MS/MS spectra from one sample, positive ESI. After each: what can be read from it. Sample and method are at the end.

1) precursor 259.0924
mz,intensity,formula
84.044,100,C4H6NO+
130.050,50,C5H8NO3+
241.082,30,C10H13N2O5+ (H2O lost)
148.060,26,C5H10NO4+
259.094,24,precursor
102.055,23,C4H8NO2+
195.077,11,C9H11N2O3+ (CH2O2 + H2O lost)
105.111,10,
213.086,9,C9H13N2O4+ (CH2O2 lost)
70.065,9,C4H8N+
84.081,7,C5H10N+
169.954,7,
104.107,6,
167.081,5,C8H11N2O2+ (C2H4O4 lost)
230.986,5,
129.101,5,C6H13N2O+
130.105,4,
127.050,4,
ID: [M+H-H2O]+ of C10H16N2O7; a weak lead is Glu-glu, NC(CCC(=O)O)C(=O)NC(CCC(=O)O)C(=O)O or something close to it. Likely class: Carboxylic acids and derivatives. The spectrum may be mixed. Retention 0.9 min. CE 32.
Possible structures (probability): Glu-glu, NC(CCC(=O)O)C(=O)NC(CCC(=O)O)C(=O)O as [M+H-H2O]+: 33% | PyroGlu-Glu, O=C(O)CCC(NC(=O)C1CCC(=O)N1)C(=O)O as [M+H]+: 17% | .gamma.-Glutamyl-L-glutamic Acid, NC(CCC(=O)NC(CCC(=O)O)C(=O)O)C(=O)O as [M+H-H2O]+: 8% | other: 42%

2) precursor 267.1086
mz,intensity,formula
249.098,100,C11H13N4O3+ (H2O lost)
110.071,90,C5H8N3+
221.104,73,C10H13N4O2+ (CH2O2 lost)
134.033,65,
156.077,53,C6H10N3O2+
135.036,52,
176.081,35,C9H10N3O+ (C2H5NO3 lost)
112.113,31,
84.045,30,C4H6NO+
129.138,29,
193.171,27,
74.060,22,C3H8NO+
96.081,17,C6H10N+
84.081,14,C5H10N+
175.120,13,
56.050,9,C3H6N+
204.077,8,C10H10N3O2+ (CH5NO2 lost)
166.063,8,
ID: Ion C11H15N4O4+, likely [M+H]+ of C11H14N4O4; structure open. Likely class: Carboxylic acids and derivatives. The spectrum may be mixed. Retention 0.9 min. CE 32.

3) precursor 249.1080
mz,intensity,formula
120.065,100,C4H10NO3+
74.060,54,C3H8NO+
249.105,45,
84.044,36,C4H6NO+
102.055,34,C4H8NO2+
148.061,34,C5H10NO4+
231.099,31,C9H15N2O5+ (H2O lost)
130.050,22,C5H8NO3+
186.076,14,C8H12NO4+ (CH5NO2 lost)
232.081,11,C9H14NO6+ (NH3 lost)
132.959,11,
56.050,8,C3H6N+
173.948,6,
158.996,5,
84.081,5,C5H10N+
140.071,5,C7H10NO2+
185.091,5,C8H13N2O3+ (CH2O2 + H2O lost)
221.104,5,
ID: Likely gamma-glutamylthreonine, CC(O)C(NC(=O)CCC(N)C(=O)O)C(=O)O (C9H16N2O6, [M+H]+). Likely class: Carboxylic acids and derivatives. Retention 0.9 min. CE 32.
Possible structures for C9H16N2O6 [M+H]+ (probability): gamma-glutamylthreonine, CC(O)C(NC(=O)CCC(N)C(=O)O)C(=O)O: 76% | other: 24%

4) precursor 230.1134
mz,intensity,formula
196.060,100,
171.076,43,C7H11N2O3+ (C2H5NO lost)
195.076,42,C9H11N2O3+ (H2O + NH3 lost)
213.087,39,C9H13N2O4+ (NH3 lost)
116.071,31,C5H10NO2+
125.071,11,C6H9N2O+
87.055,9,C3H7N2O+
212.103,7,C9H14N3O3+ (H2O lost)
70.065,7,C4H8N+
230.110,7,
153.066,2,
ID: Ion formula C9H16N3O4+; adduct and structure open. Likely class: Carboxylic acids and derivatives. Retention 0.9 min. CE 32.

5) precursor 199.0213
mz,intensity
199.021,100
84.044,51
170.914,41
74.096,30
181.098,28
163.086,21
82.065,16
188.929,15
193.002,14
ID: Ion formula C6H8NaO6+; adduct and structure open. Another ion of the same compound would help confirm this. Some main peaks are unassigned, so the spectrum may be mixed. Retention 0.9 min. CE 32.

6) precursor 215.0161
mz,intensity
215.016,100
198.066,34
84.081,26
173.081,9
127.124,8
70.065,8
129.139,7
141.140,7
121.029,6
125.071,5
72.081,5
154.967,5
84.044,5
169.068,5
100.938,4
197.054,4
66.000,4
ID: Unassigned. Retention 0.9 min. CE 32.

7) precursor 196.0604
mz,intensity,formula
196.060,100,precursor
70.065,9,
110.024,9,C5H4NO2+ (C4H6O2 lost)
150.055,7,C8H8NO2+ (CH2O2 lost)
136.039,2,C7H6NO2+ (C2H4O2 lost)
126.074,2,
81.034,2,C5H5O+
140.071,1,C7H10NO2+ (C2O2 lost)
114.055,1,C5H8NO2+ (C4H2O2 lost)
168.065,1,C8H10NO3+ (CO lost)
122.060,1,C7H8NO+ (C2H2O3 lost)
125.071,1,
99.007,1,C4H3O3+ (C5H7NO lost)
124.040,1,C6H6NO2+ (C3H4O2 lost)
132.044,1,C8H6NO+ (CH2O2 + H2O lost)
71.049,1,C4H7O+
154.069,1,
83.012,1,C4H3O2+
ID: Ion formula C9H10NO4+; adduct and structure open. May be an in-source fragment. Retention 0.9 min. CE 32.

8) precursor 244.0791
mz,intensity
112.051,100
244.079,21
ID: Ion formula C8H15NNaO6+; adduct and structure open. A better scan would help confirm this. The spectrum may be mixed. Retention 0.9 min. CE 32.

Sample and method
Sample origin: Homo sapiens
Acquired on: Thermo Q Exactive HF-X Orbitrap
Preparation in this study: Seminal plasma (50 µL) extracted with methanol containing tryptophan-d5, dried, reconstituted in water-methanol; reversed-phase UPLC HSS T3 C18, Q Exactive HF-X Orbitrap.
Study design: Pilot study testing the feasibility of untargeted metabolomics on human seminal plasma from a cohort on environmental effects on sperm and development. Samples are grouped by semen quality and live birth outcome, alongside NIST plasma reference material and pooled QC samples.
Birth outcome: Not-live birth
Clinical group: normal semen quality
Material: seminal plasma
Data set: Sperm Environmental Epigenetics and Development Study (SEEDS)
